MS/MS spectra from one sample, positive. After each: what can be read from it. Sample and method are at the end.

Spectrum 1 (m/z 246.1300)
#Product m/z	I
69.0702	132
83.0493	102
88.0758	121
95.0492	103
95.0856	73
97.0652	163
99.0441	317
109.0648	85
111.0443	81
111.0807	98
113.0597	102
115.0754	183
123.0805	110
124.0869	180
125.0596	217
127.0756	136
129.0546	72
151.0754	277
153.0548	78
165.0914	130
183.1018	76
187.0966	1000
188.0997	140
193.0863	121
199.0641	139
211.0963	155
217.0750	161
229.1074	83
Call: Fragments with one fitting formula: 95.0856 C7H11+, 88.0758 C4H10NO+, 69.0702 C5H9+. Retention 1.2 min.

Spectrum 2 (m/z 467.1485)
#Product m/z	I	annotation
73.0286	95	C3H5O2+
85.0286	168	C4H5O2+
97.0285	92	C5H5O2+
115.0391	82	C5H7O3+
123.0445	172	C7H7O2+
127.0391	34
133.0494	79	C5H9O4+
139.0391	128	C7H7O3+
155.0702	887	C8H11O3+
156.0733	91
167.0703	64	C9H11O3+
191.0704	31
223.0944	33
225.1108	143
251.0916	62	C13H15O5+
265.1045	63	C12H18NaO5+
267.1198	36	C12H20NaO5+
289.0702	32
291.0864	74	C15H15O6+
467.1521	1000	C20H28NaO11+ (precursor)
Call: Ion formula probably C20H28NaO11+. A better scan would help confirm this. Confidence 0.75. Retention 1.4 min.

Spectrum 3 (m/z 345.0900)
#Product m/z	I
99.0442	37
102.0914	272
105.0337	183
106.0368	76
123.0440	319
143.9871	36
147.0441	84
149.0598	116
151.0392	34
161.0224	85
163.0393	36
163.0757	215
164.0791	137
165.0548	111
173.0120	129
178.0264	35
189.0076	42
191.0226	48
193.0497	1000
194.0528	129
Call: Formula candidates: C11H18N2NaO9+ 0.15. Retention 0.5 min.

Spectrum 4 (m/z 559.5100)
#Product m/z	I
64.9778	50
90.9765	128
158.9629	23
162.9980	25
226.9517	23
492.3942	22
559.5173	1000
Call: Reads as inorganic or metal-containing ion. Confidence 0.80. Retention 6.9 min.

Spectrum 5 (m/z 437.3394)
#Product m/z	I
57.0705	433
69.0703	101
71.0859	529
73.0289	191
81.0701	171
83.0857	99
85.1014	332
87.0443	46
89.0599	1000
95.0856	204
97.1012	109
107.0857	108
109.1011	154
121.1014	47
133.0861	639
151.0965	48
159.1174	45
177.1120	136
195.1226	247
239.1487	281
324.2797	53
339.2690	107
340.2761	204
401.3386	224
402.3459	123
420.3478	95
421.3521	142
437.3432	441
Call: Fragments with one fitting formula: 109.1011 C8H13+, 107.0857 C8H11+, 97.1012 C7H13+, 95.0856 C7H11+, 89.0599 C4H9O2+, 85.1014 C6H13+, 83.0857 C6H11+, 81.0701 C6H9+, 73.0289 C3H5O2+, 71.0859 C5H11+, 69.0703 C5H9+, 57.0705 C4H9+. Commonly read as 89.0599 (polyethylene glycol unit), though other structures fit. Retention 5.5 min.

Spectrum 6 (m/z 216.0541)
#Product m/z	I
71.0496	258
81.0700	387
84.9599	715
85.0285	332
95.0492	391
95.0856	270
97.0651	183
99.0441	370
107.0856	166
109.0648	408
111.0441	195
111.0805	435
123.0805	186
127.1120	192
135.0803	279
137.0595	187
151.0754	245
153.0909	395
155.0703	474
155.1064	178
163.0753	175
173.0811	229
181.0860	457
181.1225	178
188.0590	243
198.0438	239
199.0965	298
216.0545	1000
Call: Neutral losses: H2O to 198.0438, CO to 188.0590. Fragments with one fitting formula: 85.0285 C4H5O2+, 81.0700 C6H9+, 71.0496 C4H7O+. Retention 1.1 min.

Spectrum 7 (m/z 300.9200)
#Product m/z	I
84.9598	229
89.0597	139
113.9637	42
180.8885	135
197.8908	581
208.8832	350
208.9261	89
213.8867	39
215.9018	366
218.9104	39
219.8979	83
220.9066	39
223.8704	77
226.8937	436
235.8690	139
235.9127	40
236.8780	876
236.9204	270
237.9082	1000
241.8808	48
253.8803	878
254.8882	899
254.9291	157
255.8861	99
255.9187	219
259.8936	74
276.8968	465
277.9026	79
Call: Reads as inorganic or metal-containing ion. Confidence 0.80. Retention 7.8 min.

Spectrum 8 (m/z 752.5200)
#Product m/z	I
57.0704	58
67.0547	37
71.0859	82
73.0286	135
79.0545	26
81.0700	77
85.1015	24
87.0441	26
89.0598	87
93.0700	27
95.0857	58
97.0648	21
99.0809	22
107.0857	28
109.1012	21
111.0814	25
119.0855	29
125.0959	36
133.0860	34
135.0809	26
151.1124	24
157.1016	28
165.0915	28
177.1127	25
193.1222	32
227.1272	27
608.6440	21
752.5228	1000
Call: Fragments with one fitting formula: 157.1016 C12H13+, 151.1124 C10H15O+, 135.0809 C9H11O+, 119.0855 C9H11+, 111.0814 C7H11O+, 109.1012 C8H13+, 107.0857 C8H11+, 99.0809 C6H11O+, 95.0857 C7H11+, 93.0700 C7H9+, 89.0598 C4H9O2+, 87.0441 C4H7O2+, 85.1015 C6H13+, 81.0700 C6H9+, 79.0545 C6H7+, 73.0286 C3H5O2+, 71.0859 C5H11+, 67.0547 C5H7+, 57.0704 C4H9+. Commonly read as 89.0598 (polyethylene glycol unit), though other structures fit. Retention 4.7 min.

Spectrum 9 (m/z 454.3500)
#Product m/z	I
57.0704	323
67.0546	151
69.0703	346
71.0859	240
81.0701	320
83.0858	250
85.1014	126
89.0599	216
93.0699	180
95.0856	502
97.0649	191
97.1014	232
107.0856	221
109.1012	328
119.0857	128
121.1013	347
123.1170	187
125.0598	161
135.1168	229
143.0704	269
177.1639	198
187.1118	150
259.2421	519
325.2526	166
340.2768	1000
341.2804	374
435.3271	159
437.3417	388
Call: Fragments with one fitting formula: 135.1168 C10H15+, 123.1170 C9H15+, 119.0857 C9H11+, 109.1012 C8H13+, 107.0856 C8H11+, 97.1014 C7H13+, 95.0856 C7H11+, 93.0699 C7H9+, 89.0599 C4H9O2+, 85.1014 C6H13+, 83.0858 C6H11+, 81.0701 C6H9+, 71.0859 C5H11+, 69.0703 C5H9+, 67.0546 C5H7+, 57.0704 C4H9+. Commonly read as 89.0599 (polyethylene glycol unit), though other structures fit. Retention 5.2 min.

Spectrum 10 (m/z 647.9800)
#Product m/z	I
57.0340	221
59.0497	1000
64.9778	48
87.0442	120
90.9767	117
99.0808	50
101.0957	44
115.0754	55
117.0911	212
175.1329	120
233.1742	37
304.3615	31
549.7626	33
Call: Fragments with one fitting formula: 87.0442 C4H7O2+, 59.0497 C3H7O+, 57.0340 C3H5O+. Retention 7.6 min.

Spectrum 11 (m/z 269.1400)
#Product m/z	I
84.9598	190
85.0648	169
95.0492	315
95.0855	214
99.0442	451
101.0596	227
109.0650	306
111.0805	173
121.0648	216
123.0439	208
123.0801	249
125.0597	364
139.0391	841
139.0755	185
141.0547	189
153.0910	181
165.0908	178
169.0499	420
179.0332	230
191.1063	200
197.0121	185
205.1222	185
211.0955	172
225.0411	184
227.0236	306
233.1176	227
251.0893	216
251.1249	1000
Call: Fragments with one fitting formula: 95.0855 C7H11+. Retention 1.6 min.

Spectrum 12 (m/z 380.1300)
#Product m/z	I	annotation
123.0442	397
147.0440	118	C9H7O2+
151.0392	169
161.0192	179
163.0390	167	C9H7O3+
165.0545	88	C9H9O3+
173.0125	108
178.0500	38
179.0339	293
191.0232	40
193.0497	1000
194.0531	118
205.0461	77
211.0599	31
303.0866	132
313.0695	90
330.0961	35
331.0823	40
345.0974	396
346.1013	120
Call: Ion formula probably C19H20F2NO5+. Confidence 0.51. Retention 0.5 min.

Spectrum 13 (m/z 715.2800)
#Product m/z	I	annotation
81.0701	40	C6H9+
83.0493	34
89.0599	46	C4H9O2+
93.0701	34
95.0854	48	C7H11+
97.1012	38
107.0855	50	C8H11+
109.0647	31
109.1013	40	C8H13+
117.0336	41	C8H5O+
123.0806	34
125.0962	73
137.0598	286	C8H9O2+
143.1067	32
145.0285	357	C9H5O2+
151.0755	60	C9H11O2+
163.0755	48	C10H11O2+
175.0760	31
177.0547	1000	C10H9O3+
178.0581	83
189.0912	51	C12H13O2+
203.1068	91	C13H15O2+
227.1277	67	C12H19O4+
247.0607	39
447.3466	33
Call: C40H43O12+; most likely C40H42O12 as [M+H]+. No structure assigned. Class: Dibenzylbutane lignans. Confidence 0.84. Retention 3.7 min.
Structure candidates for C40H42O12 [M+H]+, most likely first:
COc1cc(C=CC(=O)OCC(Cc2ccc(O)c(OC)c2)C(COC(=O)C=Cc2ccc(O)c(OC)c2)Cc2ccc(O)c(OC)c2)ccc1O: 0.30
COc1ccc(C=CC(=O)OCC(Cc2ccc(O)c(OC)c2)C(COC(=O)C=Cc2ccc(O)c(OC)c2)Cc2ccc(O)c(OC)c2)cc1O: 0.05
COc1ccc(CC(COC(=O)C=Cc2ccc(O)c(OC)c2)C(COC(=O)C=Cc2ccc(O)c(OC)c2)Cc2ccc(O)c(OC)c2)cc1O (in silico): 0.03
none of these: 0.62

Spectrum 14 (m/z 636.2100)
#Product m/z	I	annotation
123.0442	82	C7H7O2+
139.0391	1000
163.0392	80
179.0337	128
245.0451	34
259.0600	37
283.0596	188
287.0553	114
291.0853	41
299.0546	76
301.0695	134
383.1320	43
421.0923	76
439.1000	38
Call: Ion formula probably C26H39KN5O9S+. This ion alone may not settle the call. Confidence 0.64. Retention 1.5 min.

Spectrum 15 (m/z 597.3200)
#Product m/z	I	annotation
67.0546	301	C5H7+
71.0494	300	C4H7O+
81.0701	549	C6H9+
83.0856	263	C6H11+
85.0648	268	C5H9O+
93.0699	399	C7H9+
95.0855	600	C7H11+
97.1012	298	C7H13+
99.0441	461	C5H7O2+
105.0699	272	C8H9+
107.0856	655	C8H11+
109.0647	368	C7H9O+
109.1012	504	C8H13+
119.0857	338	C9H11+
121.1011	432
123.0805	394
125.0962	886
127.1116	240	C8H15O+
133.1012	304	C10H13+
135.0803	297	C9H11O+
147.1169	278	C11H15+
149.0963	380	C10H13O+
151.1117	276	C10H15O+
153.0914	354	C9H13O2+
183.1018	237	C10H15O3+
227.1277	344	C12H19O4+
337.2734	491
597.3288	1000	C29H50NaO11+ (precursor)
Call: Ion formula probably C29H50NaO11+. A better scan would help confirm this. Confidence 0.72. Retention 3.8 min.

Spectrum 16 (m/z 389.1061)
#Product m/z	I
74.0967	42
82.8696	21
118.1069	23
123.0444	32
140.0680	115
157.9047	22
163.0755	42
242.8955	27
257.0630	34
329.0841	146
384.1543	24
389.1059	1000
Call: The ion is C14H22NaO11+. This ion alone may not settle the call. Retention 1.3 min.

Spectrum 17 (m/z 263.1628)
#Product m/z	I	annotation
69.0702	388	C5H9+
81.0700	599	C6H9+
93.0700	552	C7H9+
95.0492	400	C6H7O+
95.0855	523	C7H11+
99.0441	335	C5H7O2+
99.0804	322	C6H11O+
105.0700	323	C8H9+
107.0855	580	C8H11+
109.0648	789	C7H9O+
109.1013	459	C8H13+
111.0804	290	C7H11O+
119.0858	277	C9H11+
121.1010	466
125.0963	292
133.1010	458	C10H13+
135.0803	287	C9H11O+
135.1168	326	C10H15+
137.0960	301	C9H13O+
145.1013	263	C11H13+
147.1167	278	C11H15+
151.1119	449	C10H15O+
153.0547	338	C8H9O3+
163.1117	291	C11H15O+
165.1274	486	C11H17O+ (C5H6O2 lost)
171.0653	856
245.1542	438	C16H21O2+ (H2O lost)
263.1633	1000	C16H23O3+ (precursor)
Call: The ion is C16H23O3+. Confidence 1.00. Retention 3.3 min.

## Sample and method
Species: Homo sapiens
Acquired on: Q Exactive
Study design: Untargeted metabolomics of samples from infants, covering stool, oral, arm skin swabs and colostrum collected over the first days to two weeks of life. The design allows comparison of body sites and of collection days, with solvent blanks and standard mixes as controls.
Extract: ethanol-water (9:1)
Method: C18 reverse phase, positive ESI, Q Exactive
Time: day 2
Material: arm skin swab
